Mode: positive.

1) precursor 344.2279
Major (>20%): 88.076	89.060 [C4H9O2+]	106.086	226.853	327.202 [C14H31O8+ (loss of NH3)].
-> Ion formula C14H34NO8+; adduct and structure open. CE 30.

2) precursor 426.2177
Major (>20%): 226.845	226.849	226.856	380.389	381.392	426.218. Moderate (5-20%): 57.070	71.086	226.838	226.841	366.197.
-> Neutral losses: C2H4O2 to 366.197. By mass alone: 71.086 C5H11+, 57.070 C4H9+. CE 30.

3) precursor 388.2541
Major (>20%): 89.060 [C4H9O2+]	133.086 [C6H13O3+]	226.843	226.860	371.227 [C16H35O9+ (loss of NH3)].
-> Ion formula probably C16H38NO9+. CE 30.

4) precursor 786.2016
Major (>20%): 149.023 [C8H5O3+]	193.049 [C10H9O4+]	226.851	769.176 [C40H33O16+ (loss of NH3)]	786.202 [precursor]. Moderate (5-20%): 385.091 [C20H17O8+].
-> [M+NH4]+ of C40H32O16; a weak lead is O=C1OCCOC(=O)c2ccc(cc2)C(=O)OCCOC(=O)c2ccc(cc2)C(=O)OCCOC(=O)c2ccc(cc2)C(=O)OCCOC(=O)c2ccc1cc2 or something close to it. CE 30.
Structure candidates for C40H32O16 [M+NH4]+, most likely first: O=C1OCCOC(=O)c2ccc(cc2)C(=O)OCCOC(=O)c2ccc(cc2)C(=O)OCCOC(=O)c2ccc(cc2)C(=O)OCCOC(=O)c2ccc1cc2: 0.34; not listed: 0.66

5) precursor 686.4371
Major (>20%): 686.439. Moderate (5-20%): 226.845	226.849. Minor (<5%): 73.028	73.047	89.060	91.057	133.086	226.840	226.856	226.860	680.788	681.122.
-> By mass alone: 133.086 C6H13O3+, 89.060 C4H9O2+, 73.028 C3H5O2+. Often a marker: 133.086 (polyethylene glycol unit), 89.060 (polyethylene glycol unit); isomers are possible. CE 30.

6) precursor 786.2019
Major (>20%): 149.023 [C8H5O3+]	193.049 [C10H9O4+]	226.850	769.176 [C40H33O16+ (loss of NH3)]	786.201 [precursor]. Moderate (5-20%): 385.091 [C20H17O8+].
-> [M+NH4]+ of C40H32O16; a weak lead is O=C1OCCOC(=O)c2ccc(cc2)C(=O)OCCOC(=O)c2ccc(cc2)C(=O)OCCOC(=O)c2ccc(cc2)C(=O)OCCOC(=O)c2ccc1cc2 or something close to it. CE 30.
Structure candidates for C40H32O16 [M+NH4]+, most likely first: O=C1OCCOC(=O)c2ccc(cc2)C(=O)OCCOC(=O)c2ccc(cc2)C(=O)OCCOC(=O)c2ccc(cc2)C(=O)OCCOC(=O)c2ccc1cc2: 0.34; not listed: 0.66

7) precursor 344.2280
Major (>20%): 88.076	89.060 [C4H9O2+]	106.086	133.086 [C6H13O3+]	226.854	327.202 [C14H31O8+ (loss of NH3)].
-> Ion formula probably C14H34NO8+. A better scan would help confirm this. CE 30.

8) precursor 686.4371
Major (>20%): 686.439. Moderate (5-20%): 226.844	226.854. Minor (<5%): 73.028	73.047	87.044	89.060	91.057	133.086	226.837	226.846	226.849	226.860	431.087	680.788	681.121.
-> By mass alone: 133.086 C6H13O3+, 89.060 C4H9O2+, 87.044 C4H7O2+, 73.028 C3H5O2+. Often a marker: 133.086 (polyethylene glycol unit), 89.060 (polyethylene glycol unit); isomers are possible. CE 30.

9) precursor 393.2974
Major (>20%): 113.060 [C6H9O2+]	393.297 [precursor]. Moderate (5-20%): 114.063	226.845	226.849. Minor (<5%): 89.060.
-> Ion formula probably C22H42NaO4+. CE 30.
Structure candidates for C22H42O4 [M+Na]+, most likely first: Dioctyl adipate, CCCCCCCCOC(=O)CCCCC(=O)OCCCCCCCC: 0.24; not listed: 0.76

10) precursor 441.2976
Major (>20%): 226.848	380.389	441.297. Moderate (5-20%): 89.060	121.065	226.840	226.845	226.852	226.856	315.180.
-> By mass alone: 121.065 C8H9O+, 89.060 C4H9O2+. Often a marker: 89.060 (polyethylene glycol unit); isomers are possible. CE 30.

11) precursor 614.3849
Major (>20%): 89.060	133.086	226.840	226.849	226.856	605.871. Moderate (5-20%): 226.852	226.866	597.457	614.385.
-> By mass alone: 133.086 C6H13O3+, 89.060 C4H9O2+. Often a marker: 133.086 (polyethylene glycol unit), 89.060 (polyethylene glycol unit); isomers are possible. CE 30.

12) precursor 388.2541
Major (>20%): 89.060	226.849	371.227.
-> Ion formula probably C16H38NO9+. CE 30.

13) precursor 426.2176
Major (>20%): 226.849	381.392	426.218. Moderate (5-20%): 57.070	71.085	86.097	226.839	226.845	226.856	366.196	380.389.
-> Neutral losses: C2H4O2 to 366.196. By mass alone: 86.097 C5H12N+, 71.085 C5H11+, 57.070 C4H9+. CE 30.

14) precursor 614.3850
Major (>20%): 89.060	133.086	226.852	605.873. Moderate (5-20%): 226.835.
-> By mass alone: 133.086 C6H13O3+, 89.060 C4H9O2+. Often a marker: 133.086 (polyethylene glycol unit), 89.060 (polyethylene glycol unit); isomers are possible. CE 30.

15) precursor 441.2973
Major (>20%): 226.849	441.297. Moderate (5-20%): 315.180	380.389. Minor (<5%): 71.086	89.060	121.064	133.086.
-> Ion formula C26H42NaO4+; adduct and structure open. This ion alone may not settle the call. CE 30.

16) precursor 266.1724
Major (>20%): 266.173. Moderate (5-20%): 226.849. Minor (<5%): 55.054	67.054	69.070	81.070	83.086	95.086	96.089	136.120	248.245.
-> Ion formula C13H25NNaO3+; adduct and structure open. This ion alone may not settle the call. CE 30.

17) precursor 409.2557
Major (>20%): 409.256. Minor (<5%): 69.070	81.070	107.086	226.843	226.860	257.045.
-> By mass alone: 107.086 C8H11+, 81.070 C6H9+, 69.070 C5H9+. CE 30.

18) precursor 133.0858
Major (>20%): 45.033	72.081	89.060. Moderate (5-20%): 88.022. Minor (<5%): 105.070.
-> By mass alone: 89.060 C4H9O2+, 72.081 C4H10N+, 45.033 C2H5O+. Often a marker: 89.060 (polyethylene glycol unit); isomers are possible. CE 30.

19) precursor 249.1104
Major (>20%): 135.080 [C9H11O+ (loss of C3H7NaO3)]	153.054 [C8H9O3+ (loss of C4H9NaO)]	169.023	207.101 [C12H15O3+ (loss of H3NaO)]	249.110 [precursor]. Moderate (5-20%): 55.054 [C4H7+ (loss of C8H11NaO4)]	93.070 [C7H9+ (loss of C5H9NaO4)]	105.070 [C8H9+ (loss of C4H9NaO4)]	119.085 [C9H11+ (loss of C3H7NaO4)]	125.936	133.101 [C10H13+ (loss of C2H5NaO4)]	147.080 [C10H11O+ (loss of C2H7NaO3)]	161.096 [C11H13O+ (loss of CH5NaO3)]	165.054 [C9H9O3+ (loss of C3H9NaO)]	175.112 [C12H15O+ (loss of H3NaO3)]	189.091 [C12H13O2+ (loss of H5NaO2)]	189.127	203.090	203.106	207.137	217.122	226.852.
-> Ion formula probably C12H18NaO4+. This ion alone may not settle the call. CE 30.

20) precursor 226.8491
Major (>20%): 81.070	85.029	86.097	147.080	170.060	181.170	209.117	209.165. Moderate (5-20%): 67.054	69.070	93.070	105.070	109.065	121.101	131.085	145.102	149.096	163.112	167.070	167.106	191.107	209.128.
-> No confident match or formula. CE 30.

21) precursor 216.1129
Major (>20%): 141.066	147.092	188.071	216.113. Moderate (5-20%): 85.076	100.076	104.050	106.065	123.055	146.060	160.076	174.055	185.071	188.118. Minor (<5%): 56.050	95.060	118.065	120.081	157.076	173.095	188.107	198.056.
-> Ion formula probably C12H14N3O+. A better scan would help confirm this. CE 30.

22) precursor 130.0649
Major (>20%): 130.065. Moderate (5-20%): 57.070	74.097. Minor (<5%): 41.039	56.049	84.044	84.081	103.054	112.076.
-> Ion formula C9H8N+; adduct and structure open. May be an in-source fragment. CE 30.
